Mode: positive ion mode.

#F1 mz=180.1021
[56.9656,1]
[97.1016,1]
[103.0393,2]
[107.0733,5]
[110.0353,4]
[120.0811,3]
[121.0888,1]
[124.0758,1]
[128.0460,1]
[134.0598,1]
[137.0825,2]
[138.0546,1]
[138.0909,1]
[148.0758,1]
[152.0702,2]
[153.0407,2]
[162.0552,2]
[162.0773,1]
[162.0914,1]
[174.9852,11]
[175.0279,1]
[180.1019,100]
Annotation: Composition C10H14NO2+; not identified further. Observed at 1.2 min.

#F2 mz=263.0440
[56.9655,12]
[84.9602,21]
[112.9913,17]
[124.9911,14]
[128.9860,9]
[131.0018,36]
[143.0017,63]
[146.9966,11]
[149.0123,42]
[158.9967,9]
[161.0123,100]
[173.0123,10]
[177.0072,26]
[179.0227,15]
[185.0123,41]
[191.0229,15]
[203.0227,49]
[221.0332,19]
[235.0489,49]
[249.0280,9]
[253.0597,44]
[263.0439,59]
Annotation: Likely metal adduct ion. Observed at 1.0 min.

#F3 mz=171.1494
[55.0550,13] C4H7+
[57.0707,6] C4H9+
[69.0706,10] C5H9+
[72.0451,65] C3H6NO+ loss of C6H13N
[83.0497,8] C5H7O+ loss of C4H12N2
[83.0861,27] C6H11+ loss of C3H8N2O
[89.0714,91] C3H9N2O+ loss of C6H10
[93.0704,7] C7H9+ loss of C2H10N2O
[97.0080,15]
[97.0289,11]
[97.0652,11] C6H9O+ loss of C3H10N2
[107.0859,7] C8H11+ loss of CH8N2O
[111.0444,23]
[111.0807,8] C7H11O+ loss of C2H8N2
[120.0240,8]
[125.0599,8]
[125.0963,7] C8H13O+ loss of CH6N2
[139.0393,8]
[147.0233,9]
[147.9454,10]
[148.0183,24]
[171.1497,100] C9H19N2O+ (precursor)
Annotation: Likely formula C9H18N2O ([M+H]+, ion C9H19N2O+). Observed at 0.8 min.
Structure candidates for C9H18N2O [M+H]+, most likely first: 0.33 3-Cyclohexyl-1,1-dimethylurea, CN(C)C(=O)NC1CCCCC1 | 0.67 not listed

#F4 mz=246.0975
[122.0603,3] C7H8NO+
[124.0759,2] C7H10NO+
[126.0550,2] C6H8NO2+
[136.0758,4] C8H10NO+
[140.0706,3] C7H10NO2+
[146.0812,5] C6H12NO3+
[150.0550,2] C8H8NO2+ loss of C2H8O4
[152.0706,15] C8H10NO2+ loss of C2H6O4
[154.0862,6] C8H12NO2+ loss of C2H4O4
[164.0705,2] C9H10NO2+ loss of CH6O4
[168.0655,4] C8H10NO3+ loss of C2H6O3
[169.0733,2]
[172.0604,4] C7H10NO4+ loss of C3H6O2
[180.0653,2] C9H10NO3+ loss of CH6O3
[182.0812,7] C9H12NO3+ loss of CH2O2 + H2O
[196.0605,2] C9H10NO4+ loss of CH6O2
[198.0761,5] C9H12NO4+ loss of CH4O2
[200.0918,26] C9H14NO4+ loss of CH2O2
[210.0761,10] C10H12NO4+ loss of 2 H2O
[228.0864,4] C10H14NO5+ loss of H2O
[231.0736,2]
[246.0971,100] C10H16NO6+ (precursor)
Annotation: Tentatively Mycosporine glycine, COC1=C(NCC(=O)O)CC(O)(CO)CC1=O (C10H15NO6, [M+H]+). Observed at 0.9 min.
Structure candidates for C10H15NO6 [M+H]+, most likely first: 0.53 Mycosporine glycine, COC1=C(NCC(=O)O)CC(O)(CO)CC1=O | 0.47 not listed

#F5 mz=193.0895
[57.0343,21] C3H5O+
[61.0292,7] C2H5O2+
[71.0134,3]
[71.0498,19] C4H7O+
[74.0607,7]
[75.0640,4]
[99.0445,7] C5H7O2+ loss of C3H10OS
[103.0394,19] C4H7O3+ loss of C4H10S
[113.0600,8] C6H9O2+ loss of C2H8OS
[117.0549,3]
[118.0865,6]
[119.0907,8]
[131.0704,100] C6H11O3+ loss of C2H6S
[147.0807,2]
[161.1004,3]
[193.0870,5]
Annotation: Likely formula C8H17O3S ([M]+, ion C8H17O3S+). Observed at 0.9 min.
Structure candidates for C8H17O3S [M]+, most likely first: 0.19 COC(=O)CC(O)CC[S+](C)C (in silico) | 0.81 not listed

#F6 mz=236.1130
[60.0452,9] C2H6NO+
[74.0606,3]
[84.0450,34] C4H6NO+
[96.0448,7] C5H6NO+
[97.0288,5] C5H5O2+
[98.0605,16] C5H8NO+
[99.0445,3]
[109.0289,3]
[113.0599,3]
[114.0553,3]
[116.0709,11] C5H10NO2+
[126.0552,82] C6H8NO2+
[138.0551,100] C7H8NO2+ loss of C2H10O4
[141.0544,4] C7H9O3+ loss of C2H9NO3
[144.0657,33] C6H10NO3+ loss of C3H8O3
[158.0810,4]
[168.0656,28] C8H10NO3+ loss of CH8O3
[176.0921,5] C7H14NO4+ loss of C2H4O2
[186.0763,24] C8H12NO4+ loss of CH6O2
[204.0869,26] C8H14NO5+ loss of CH4O
[204.1234,3]
[218.1021,4] C9H16NO5+ loss of H2O
Annotation: [M+H]+ of C9H17NO6; probably Methyl 2-acetamido-2-deoxy-glucopyranoside, COC1OC(CO)C(O)C(O)C1NC(C)=O or a near isomer. Observed at 0.9 min.

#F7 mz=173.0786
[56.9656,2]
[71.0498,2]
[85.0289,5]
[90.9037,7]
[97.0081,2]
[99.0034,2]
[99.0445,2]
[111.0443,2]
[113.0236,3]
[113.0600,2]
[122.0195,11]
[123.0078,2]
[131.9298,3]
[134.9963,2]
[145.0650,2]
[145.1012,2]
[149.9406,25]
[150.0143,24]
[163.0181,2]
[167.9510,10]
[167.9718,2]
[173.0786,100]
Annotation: Ion formula probably C6H14NaO4+. The call may need more than this one scan. Observed at 1.1 min.

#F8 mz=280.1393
[60.0452,12] C2H6NO+
[74.0607,23] C3H8NO+
[85.0289,12] C4H5O2+
[104.0710,15] C4H10NO2+
[124.0759,10] C7H10NO+
[125.0600,11] C7H9O2+
[127.0392,11] C6H7O3+
[134.0602,17] C8H8NO+
[139.0392,12] C7H7O3+
[152.0707,14] C8H10NO2+
[160.0970,13] C7H14NO3+
[168.0655,11] C8H10NO3+
[194.0812,17] C10H12NO3+ loss of CH10O4
[207.0521,21]
[212.0918,24] C10H14NO4+ loss of CH8O3
[226.1075,16] C11H16NO4+ loss of 3 H2O
[230.1025,22] C10H16NO5+ loss of CH6O2
[244.1180,39] C11H18NO5+ loss of 2 H2O
[248.1129,42] C10H18NO6+ loss of CH4O
[257.0598,18]
[262.1285,88] C11H20NO6+ loss of H2O
[280.1390,100] C11H22NO7+ (precursor)
Annotation: Likely formula C11H21NO7 ([M+H]+, ion C11H22NO7+). Observed at 0.9 min.

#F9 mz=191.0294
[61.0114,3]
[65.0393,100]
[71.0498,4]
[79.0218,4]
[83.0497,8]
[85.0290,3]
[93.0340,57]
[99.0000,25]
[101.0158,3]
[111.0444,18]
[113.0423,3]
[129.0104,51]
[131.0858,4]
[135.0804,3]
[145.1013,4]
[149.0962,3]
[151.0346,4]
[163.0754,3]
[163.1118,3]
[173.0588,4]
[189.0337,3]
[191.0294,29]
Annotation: Unknown. Observed at 1.1 min.

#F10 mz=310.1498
[57.0343,13] C3H5O+
[60.0452,15] C2H6NO+
[74.0607,67] C3H8NO+
[84.0449,12] C4H6NO+
[85.0289,24] C4H5O2+
[98.0604,18] C5H8NO+
[102.0553,13] C4H8NO2+
[103.0394,17] C4H7O3+
[116.0709,91] C5H10NO2+
[127.0392,14] C6H7O3+
[130.0865,20] C6H12NO2+
[146.0813,11] C6H12NO3+
[148.0971,19] C6H14NO3+
[158.0813,49] C7H12NO3+
[164.0708,11] C9H10NO2+
[218.1021,21] C9H16NO5+ loss of C3H8O3
[242.1027,21] C11H16NO5+ loss of CH8O3
[260.1130,24] C11H18NO6+ loss of CH6O2
[274.1294,30] C12H20NO6+ loss of 2 H2O
[278.1234,41] C11H20NO7+ loss of CH4O
[292.1390,100]
[310.1489,99] C12H24NO8+ (precursor)
Annotation: Likely formula C12H23NO8 ([M+H]+, ion C12H24NO8+). Observed at 1.0 min.

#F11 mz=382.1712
[60.0451,12] C2H6NO+
[83.0497,7] C5H7O+
[84.0449,15] C4H6NO+
[85.0290,7] C4H5O2+
[88.0762,13] C4H10NO+
[96.0449,7] C5H6NO+
[98.0605,16] C5H8NO+
[99.0447,7] C5H7O2+
[100.0760,7] C5H10NO+
[111.0445,8] C6H7O2+
[116.0710,10] C5H10NO2+
[126.0552,56] C6H8NO2+
[138.0551,100] C7H8NO2+
[144.0657,42] C6H10NO3+
[148.0969,10] C6H14NO3+
[160.0968,11] C7H14NO3+
[168.0658,43] C8H10NO3+
[174.1128,10] C8H16NO3+
[186.0764,48] C8H12NO4+
[188.1280,7] C9H18NO3+
[190.1073,22] C8H16NO4+
[204.0868,75] C8H14NO5+
Annotation: Tentatively alpha-Fucp-(1->3)-GlcpNAcOMe, COC1OC(CO)C(O)C(OC2OC(C)C(O)C(O)C2O)C1NC(C)=O or a related isomer (C15H27NO10, [M+H]+). Observed at 1.1 min.

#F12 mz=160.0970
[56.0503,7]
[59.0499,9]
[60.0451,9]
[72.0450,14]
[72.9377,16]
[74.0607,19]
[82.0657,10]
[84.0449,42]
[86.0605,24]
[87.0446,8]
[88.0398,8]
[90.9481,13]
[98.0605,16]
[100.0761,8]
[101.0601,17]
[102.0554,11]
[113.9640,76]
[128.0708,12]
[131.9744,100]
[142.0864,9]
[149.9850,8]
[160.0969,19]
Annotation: Composition C7H14NO3+; not identified further. Some main peaks are unassigned, so the spectrum may be mixed. Observed at 1.0 min.

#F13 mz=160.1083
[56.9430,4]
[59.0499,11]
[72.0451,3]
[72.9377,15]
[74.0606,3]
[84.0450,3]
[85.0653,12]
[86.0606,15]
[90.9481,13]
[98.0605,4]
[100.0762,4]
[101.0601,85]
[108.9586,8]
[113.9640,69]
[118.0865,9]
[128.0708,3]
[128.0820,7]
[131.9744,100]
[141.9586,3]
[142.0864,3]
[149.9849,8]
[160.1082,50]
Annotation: Likely formula C6H13N3O2 ([M+H]+, ion C6H14N3O2+). Some main peaks are unassigned, so the spectrum may be mixed. Observed at 1.1 min.

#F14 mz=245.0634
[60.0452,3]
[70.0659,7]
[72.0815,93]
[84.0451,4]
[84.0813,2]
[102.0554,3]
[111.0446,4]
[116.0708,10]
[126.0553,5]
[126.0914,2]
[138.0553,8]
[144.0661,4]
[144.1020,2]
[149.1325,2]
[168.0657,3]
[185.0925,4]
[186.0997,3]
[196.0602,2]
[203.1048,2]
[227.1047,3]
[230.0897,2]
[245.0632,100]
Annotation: Low-mass fragments fit 138.0553 C7H8NO2+, 126.0553 C6H8NO2+. Observed at 1.0 min.

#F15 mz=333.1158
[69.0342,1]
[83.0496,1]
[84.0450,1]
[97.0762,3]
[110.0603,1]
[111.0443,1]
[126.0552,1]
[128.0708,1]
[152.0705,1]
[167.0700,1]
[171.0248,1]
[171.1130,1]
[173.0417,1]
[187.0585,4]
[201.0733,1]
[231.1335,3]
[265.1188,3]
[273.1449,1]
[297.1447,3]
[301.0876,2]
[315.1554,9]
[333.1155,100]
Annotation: Neutral losses: C5H8O4 to 201.0733, C6H10O4 to 187.0585. Low-mass fragments fit 171.1130 C8H15N2O2+, 128.0708 C6H10NO2+, 126.0552 C6H8NO2+, 111.0443 C6H7O2+, 110.0603 C6H8NO+, 97.0762 C5H9N2+, 84.0450 C4H6NO+, 83.0496 C5H7O+, 69.0342 C4H5O+. Observed at 1.0 min.

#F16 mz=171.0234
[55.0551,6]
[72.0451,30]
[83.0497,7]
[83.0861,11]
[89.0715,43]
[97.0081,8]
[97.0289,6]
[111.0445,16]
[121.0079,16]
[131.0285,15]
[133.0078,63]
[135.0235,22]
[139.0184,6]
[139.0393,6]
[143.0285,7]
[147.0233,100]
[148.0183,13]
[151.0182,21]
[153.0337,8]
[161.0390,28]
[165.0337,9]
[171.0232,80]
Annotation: Neutral losses: HF to 151.0182. Low-mass fragments fit 111.0445 C6H7O2+, 97.0289 C5H5O2+, 83.0497 C5H7O+, 72.0451 C3H6NO+. Observed at 1.0 min.

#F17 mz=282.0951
[70.0672,1]
[123.0073,2]
[127.0408,1]
[132.1023,2]
[182.0791,15] C7H13NNaO3+
[194.0437,1]
[208.0585,6] C8H11NNaO4+ loss of C3H6O2
[264.0826,2]
[267.0715,61] C10H14NNaO6+•
[282.0948,100] C11H17NNaO6+ (precursor)
Annotation: Likely formula C11H17NO6 ([M+Na]+, ion C11H17NNaO6+). Observed at 1.2 min.

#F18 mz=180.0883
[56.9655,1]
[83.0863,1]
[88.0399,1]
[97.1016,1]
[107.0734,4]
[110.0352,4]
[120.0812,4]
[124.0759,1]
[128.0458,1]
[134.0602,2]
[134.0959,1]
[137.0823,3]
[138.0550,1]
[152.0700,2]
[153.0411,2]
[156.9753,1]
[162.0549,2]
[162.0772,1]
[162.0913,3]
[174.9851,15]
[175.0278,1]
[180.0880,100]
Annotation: Composition C7H10N5O+; not identified further. This scan alone may not settle the call. Observed at 1.2 min.

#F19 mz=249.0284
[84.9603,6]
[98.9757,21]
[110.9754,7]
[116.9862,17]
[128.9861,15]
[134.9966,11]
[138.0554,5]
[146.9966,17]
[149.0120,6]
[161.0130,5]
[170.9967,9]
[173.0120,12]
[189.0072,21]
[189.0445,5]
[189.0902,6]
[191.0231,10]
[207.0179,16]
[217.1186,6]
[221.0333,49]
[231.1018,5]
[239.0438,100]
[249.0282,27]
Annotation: Likely calcium adduct ion: CaC7H13O7+. Observed at 0.9 min.

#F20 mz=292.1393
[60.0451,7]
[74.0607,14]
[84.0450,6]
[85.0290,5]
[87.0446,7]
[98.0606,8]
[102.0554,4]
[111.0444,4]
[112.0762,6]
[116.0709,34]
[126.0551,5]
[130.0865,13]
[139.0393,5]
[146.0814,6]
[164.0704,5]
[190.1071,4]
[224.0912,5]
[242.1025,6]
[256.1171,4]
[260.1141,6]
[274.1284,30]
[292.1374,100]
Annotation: Neutral losses: H2O to 274.1284, CH4O to 260.1141, C6H10O5 to 130.0865, C6H12O6 to 112.0762. Low-mass fragments fit 146.0814 C6H12NO3+, 130.0865 C6H12NO2+, 126.0551 C6H8NO2+, 116.0709 C5H10NO2+, 112.0762 C6H10NO+, 111.0444 C6H7O2+, 102.0554 C4H8NO2+, 98.0606 C5H8NO+, 87.0446 C4H7O2+, 85.0290 C4H5O2+, 84.0450 C4H6NO+, 74.0607 C3H8NO+. Often a marker: 84.0450 (glutamate or glutamine fragment); isomers are possible. Observed at 1.0 min.

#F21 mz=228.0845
[60.0452,4] C2H6NO+
[70.0658,10] C4H8N+
[80.0500,4] C5H6N+
[81.0704,4] C6H9+
[86.0968,6] C5H12N+
[88.0398,6] C3H6NO2+
[95.0861,6] C7H11+
[122.0967,16]
[126.0554,7] C6H8NO2+
[136.0759,5] C8H10NO+ loss of H5NaO4
[140.0705,4] C7H10NO2+ loss of CH5NaO3
[150.0911,9]
[154.0859,4] C8H12NO2+ loss of H3NaO3
[168.0652,6] C8H10NO3+ loss of H5NaO2
[168.1020,34]
[178.0865,4]
[182.1170,5]
[183.1498,5]
[196.0958,5]
[210.1115,9]
[210.1490,3]
[228.0845,100] C8H15NNaO5+ (precursor)
Annotation: Likely formula C8H15NO5 ([M+Na]+, ion C8H15NNaO5+). Observed at 1.1 min.

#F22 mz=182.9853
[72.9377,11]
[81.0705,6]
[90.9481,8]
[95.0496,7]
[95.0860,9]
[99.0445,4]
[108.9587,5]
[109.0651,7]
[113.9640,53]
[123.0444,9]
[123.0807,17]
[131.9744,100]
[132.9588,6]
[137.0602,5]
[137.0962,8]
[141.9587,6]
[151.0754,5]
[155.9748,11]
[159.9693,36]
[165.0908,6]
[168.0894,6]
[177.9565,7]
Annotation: Likely iron adduct ion: FeC5H7N2O2+. This scan alone may not settle the call. Observed at 1.1 min.

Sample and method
Source given for the study: dissolved organic matter
MS platform: Q Exactive Plus
Preparation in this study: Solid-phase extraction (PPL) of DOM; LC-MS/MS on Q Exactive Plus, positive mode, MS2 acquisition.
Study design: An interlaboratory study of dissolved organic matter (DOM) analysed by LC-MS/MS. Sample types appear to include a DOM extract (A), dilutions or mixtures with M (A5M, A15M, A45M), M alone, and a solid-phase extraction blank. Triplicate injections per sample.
Material: dissolved organic matter, PPL extract
Title: NIOZ data for DOM interlaboratory study
